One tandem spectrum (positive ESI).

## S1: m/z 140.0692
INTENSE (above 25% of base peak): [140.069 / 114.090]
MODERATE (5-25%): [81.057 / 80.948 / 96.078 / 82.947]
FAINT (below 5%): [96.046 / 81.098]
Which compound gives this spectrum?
Tentative composition C5H11NNaO2+. This ion alone may not settle the call. Retention time: 0.3 min.

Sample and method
Organisms in the study include: Mus musculus, Trypanosoma cruzi
MS platform: maXis
Study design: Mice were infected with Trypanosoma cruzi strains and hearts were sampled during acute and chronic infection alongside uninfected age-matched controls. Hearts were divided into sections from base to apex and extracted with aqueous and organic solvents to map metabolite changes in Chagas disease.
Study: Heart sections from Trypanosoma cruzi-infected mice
